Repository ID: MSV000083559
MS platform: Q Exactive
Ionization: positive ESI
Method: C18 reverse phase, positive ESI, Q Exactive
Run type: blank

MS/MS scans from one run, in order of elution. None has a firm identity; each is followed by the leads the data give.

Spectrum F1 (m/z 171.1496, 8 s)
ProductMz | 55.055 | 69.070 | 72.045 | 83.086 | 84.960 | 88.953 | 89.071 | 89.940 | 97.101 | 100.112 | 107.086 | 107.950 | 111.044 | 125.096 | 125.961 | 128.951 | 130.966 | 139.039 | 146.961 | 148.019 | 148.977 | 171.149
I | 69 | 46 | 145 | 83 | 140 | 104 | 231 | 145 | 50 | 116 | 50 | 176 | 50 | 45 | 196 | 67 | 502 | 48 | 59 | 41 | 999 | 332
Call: Ion formula probably C9H19N2O+. Much of the strong signal is not assigned to this ion.

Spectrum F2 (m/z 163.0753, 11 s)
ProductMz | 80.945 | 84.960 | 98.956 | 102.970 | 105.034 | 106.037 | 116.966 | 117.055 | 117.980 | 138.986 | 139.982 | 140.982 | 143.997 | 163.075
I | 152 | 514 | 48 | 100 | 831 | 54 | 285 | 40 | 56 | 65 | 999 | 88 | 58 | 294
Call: Composition C10H11O2+; not identified further. Possibly formed in the source. Much of the strong signal is not assigned to this ion.

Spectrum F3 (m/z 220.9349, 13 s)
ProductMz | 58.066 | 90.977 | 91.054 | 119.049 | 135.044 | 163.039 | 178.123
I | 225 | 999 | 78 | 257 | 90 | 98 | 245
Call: Unknown.

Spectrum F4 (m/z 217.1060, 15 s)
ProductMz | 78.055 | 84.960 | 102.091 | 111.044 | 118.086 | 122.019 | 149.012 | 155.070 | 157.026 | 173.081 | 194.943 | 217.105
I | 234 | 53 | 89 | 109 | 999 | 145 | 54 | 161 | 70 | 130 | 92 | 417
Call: Ion formula probably C9H14N4NaO+. A better scan would help confirm this.

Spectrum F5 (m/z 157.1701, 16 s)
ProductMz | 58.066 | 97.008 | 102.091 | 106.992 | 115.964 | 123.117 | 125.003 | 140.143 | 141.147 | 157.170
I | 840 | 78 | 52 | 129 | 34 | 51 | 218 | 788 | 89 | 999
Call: Tentatively 4-Amino-2,2,6,6-tetramethylpyridine, CC1(C)CC(N)CC(C)(C)N1 or a related isomer (C9H20N2, [M+H]+). (p = 0.57).
Candidates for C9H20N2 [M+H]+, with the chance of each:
  4-Amino-2,2,6,6-tetramethylpyridine, CC1(C)CC(N)CC(C)(C)N1: 0.48
  something else: 0.52
Annotated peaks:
  157.170 = precursor
  140.143 = C9H18N+ (loss of NH3)
  58.066 = C3H8N+ (loss of C6H13N)

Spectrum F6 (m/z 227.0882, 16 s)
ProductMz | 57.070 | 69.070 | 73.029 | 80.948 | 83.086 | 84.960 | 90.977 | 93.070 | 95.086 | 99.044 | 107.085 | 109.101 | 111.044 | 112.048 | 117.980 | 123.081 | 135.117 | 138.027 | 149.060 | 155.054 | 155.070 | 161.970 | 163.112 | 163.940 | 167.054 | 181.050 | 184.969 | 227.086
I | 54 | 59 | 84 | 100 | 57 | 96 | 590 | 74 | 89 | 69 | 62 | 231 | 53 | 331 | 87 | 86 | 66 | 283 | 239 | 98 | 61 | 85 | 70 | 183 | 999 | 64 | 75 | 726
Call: Likely metal adduct ion. (p = 0.87)

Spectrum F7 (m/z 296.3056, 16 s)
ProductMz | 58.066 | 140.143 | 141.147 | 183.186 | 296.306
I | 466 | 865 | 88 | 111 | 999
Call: Ion formula probably C18H38N3+. (p = 0.68).
Annotated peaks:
  296.306 = precursor
  183.186 = C11H23N2+ (loss of C7H15N)
  140.143 = C9H18N+ (loss of C9H20N2)
  58.066 = C3H8N+

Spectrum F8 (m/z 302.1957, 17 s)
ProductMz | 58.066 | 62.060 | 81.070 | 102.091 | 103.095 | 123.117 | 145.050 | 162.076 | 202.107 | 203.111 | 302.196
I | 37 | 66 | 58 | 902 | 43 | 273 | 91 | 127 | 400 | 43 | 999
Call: Tentatively CC1(C)CC(OC(=O)CCC(=O)O)CC(C)(C)N1CCO or a related isomer (C15H27NO5, [M+H]+). (p = 0.51).
Candidates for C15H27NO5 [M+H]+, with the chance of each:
  CC1(C)CC(O)CC(C)(C)N1CCOC(=O)CCC(=O)O: 0.30
  CC1(C)CC(OC(=O)CCC(=O)O)CC(C)(C)N1CCO: 0.30
  something else: 0.40
Annotated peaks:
  302.196 = precursor
  202.107 = C9H16NO4+ (loss of C6H12O)
  162.076 = C6H12NO4+ (loss of C9H16O)
  145.050 = C6H9O4+ (loss of C9H19NO)
  123.117 = C9H15+ (loss of C6H13NO5)
  102.091 = C5H12NO+
  81.070 = C6H9+
  62.060 = C2H8NO+
  58.066 = C3H8N+

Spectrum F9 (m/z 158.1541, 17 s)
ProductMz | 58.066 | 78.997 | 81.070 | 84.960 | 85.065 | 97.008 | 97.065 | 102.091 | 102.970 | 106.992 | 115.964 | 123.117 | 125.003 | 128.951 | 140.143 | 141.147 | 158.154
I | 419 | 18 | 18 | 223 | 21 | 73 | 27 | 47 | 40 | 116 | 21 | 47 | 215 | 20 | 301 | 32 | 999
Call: Tentatively 2,2,6,6-Tetramethyl-4-piperidinol, CC1(C)CC(O)CC(C)(C)N1 (C9H19NO, [M+H]+). (p = 0.56).
Candidates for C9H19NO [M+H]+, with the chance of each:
  2,2,6,6-Tetramethyl-4-piperidinol, CC1(C)CC(O)CC(C)(C)N1: 0.56
  something else: 0.44
Annotated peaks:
  158.154 = precursor
  140.143 = C9H18N+ (loss of H2O)
  123.117 = C9H15+ (loss of H2O + NH3)
  102.091 = C5H12NO+ (loss of C4H8)
  85.065 = C5H9O+ (loss of C4H11N)
  81.070 = C6H9+ (loss of C3H11NO)
  58.066 = C3H8N+ (loss of C6H12O)

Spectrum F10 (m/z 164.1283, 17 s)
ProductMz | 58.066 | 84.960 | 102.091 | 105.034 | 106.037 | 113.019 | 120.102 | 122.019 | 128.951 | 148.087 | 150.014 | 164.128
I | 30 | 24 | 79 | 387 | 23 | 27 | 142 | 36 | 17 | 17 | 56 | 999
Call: Composition C7H18NO3+; not identified further.

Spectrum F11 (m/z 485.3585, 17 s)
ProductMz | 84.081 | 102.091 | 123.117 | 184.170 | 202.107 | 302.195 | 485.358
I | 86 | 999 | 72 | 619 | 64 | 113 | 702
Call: Tentatively CC1(C)CC(OC(=O)CCC(=O)OC2CC(C)(C)N(CCO)C(C)(C)C2)CC(C)(C)N1CCO or a related isomer (C26H48N2O6, [M+H]+). Class: Piperidines. (p = 0.52).
Candidates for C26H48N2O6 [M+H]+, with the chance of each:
  CC1(C)CC(OC(=O)CCC(=O)OC2CC(C)(C)N(CCO)C(C)(C)C2)CC(C)(C)N1CCO: 0.30
  CCON1C(C)(C)CC(OC(=O)CCC(=O)OC2CC(C)(C)N(OCC)C(C)(C)C2)CC1(C)C: 0.05
  something else: 0.65
Annotated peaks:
  485.358 = precursor
  302.195 = C15H28NO5+ (loss of C11H21NO)
  202.107 = C9H16NO4+
  184.170 = C11H22NO+
  123.117 = C9H15+
  102.091 = C5H12NO+
  84.081 = C5H10N+

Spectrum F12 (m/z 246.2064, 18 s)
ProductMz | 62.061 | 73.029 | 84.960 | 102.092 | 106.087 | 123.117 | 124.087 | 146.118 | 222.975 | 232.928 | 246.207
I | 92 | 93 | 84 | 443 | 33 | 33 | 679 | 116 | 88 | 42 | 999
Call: Composition C13H28NO3+; not identified further. A better scan would help confirm this.

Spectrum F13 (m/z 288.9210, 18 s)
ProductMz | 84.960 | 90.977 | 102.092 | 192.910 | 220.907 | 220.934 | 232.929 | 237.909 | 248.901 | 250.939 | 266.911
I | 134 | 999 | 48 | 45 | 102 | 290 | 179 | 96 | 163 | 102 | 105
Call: Likely inorganic or metal-containing ion. (p = 0.80)

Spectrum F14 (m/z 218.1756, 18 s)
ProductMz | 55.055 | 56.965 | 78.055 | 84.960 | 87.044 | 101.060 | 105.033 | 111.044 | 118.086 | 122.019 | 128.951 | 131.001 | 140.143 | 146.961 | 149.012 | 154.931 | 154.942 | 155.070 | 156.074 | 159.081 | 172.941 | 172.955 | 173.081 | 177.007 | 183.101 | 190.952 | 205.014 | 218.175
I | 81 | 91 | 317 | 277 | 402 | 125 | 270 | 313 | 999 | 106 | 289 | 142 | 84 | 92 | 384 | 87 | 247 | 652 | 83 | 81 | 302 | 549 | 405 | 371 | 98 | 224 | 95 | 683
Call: Ion formula probably C11H24NO3+.

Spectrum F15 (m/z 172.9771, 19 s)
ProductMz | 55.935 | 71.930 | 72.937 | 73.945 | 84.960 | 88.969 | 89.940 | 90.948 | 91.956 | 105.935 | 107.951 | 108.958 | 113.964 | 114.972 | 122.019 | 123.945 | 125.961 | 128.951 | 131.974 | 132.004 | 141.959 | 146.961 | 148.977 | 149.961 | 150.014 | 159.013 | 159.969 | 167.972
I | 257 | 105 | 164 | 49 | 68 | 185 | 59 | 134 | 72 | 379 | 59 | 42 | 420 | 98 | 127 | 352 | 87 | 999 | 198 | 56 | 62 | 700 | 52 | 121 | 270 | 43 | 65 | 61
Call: Likely inorganic or metal-containing ion. (p = 0.80)

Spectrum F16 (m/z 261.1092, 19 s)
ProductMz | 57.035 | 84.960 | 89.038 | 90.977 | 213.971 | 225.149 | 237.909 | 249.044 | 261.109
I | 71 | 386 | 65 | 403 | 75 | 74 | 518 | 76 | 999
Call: Composition C13H18NaO4+; not identified further. This ion alone may not settle the call.

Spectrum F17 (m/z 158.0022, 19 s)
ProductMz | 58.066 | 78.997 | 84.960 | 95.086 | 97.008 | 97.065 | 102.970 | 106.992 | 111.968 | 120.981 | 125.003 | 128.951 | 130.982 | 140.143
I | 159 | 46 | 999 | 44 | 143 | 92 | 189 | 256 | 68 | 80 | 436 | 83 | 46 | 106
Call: Probably not a sample metabolite as such: calcium adduct ion, CaC6H4N3+. (p = 0.67)

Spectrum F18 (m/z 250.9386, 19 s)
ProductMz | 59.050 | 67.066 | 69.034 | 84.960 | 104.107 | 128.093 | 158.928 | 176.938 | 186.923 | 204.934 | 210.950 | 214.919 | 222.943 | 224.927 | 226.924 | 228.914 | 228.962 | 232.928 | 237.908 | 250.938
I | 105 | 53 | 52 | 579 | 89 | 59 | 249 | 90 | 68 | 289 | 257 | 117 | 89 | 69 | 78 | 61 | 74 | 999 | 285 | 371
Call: Likely inorganic or metal-containing ion. (p = 0.80)

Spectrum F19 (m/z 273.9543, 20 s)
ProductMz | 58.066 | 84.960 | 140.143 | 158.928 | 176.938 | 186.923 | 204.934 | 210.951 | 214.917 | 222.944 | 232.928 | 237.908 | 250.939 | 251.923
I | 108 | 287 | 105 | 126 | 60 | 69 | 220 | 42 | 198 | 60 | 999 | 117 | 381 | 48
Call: Likely inorganic or metal-containing ion. (p = 0.80)
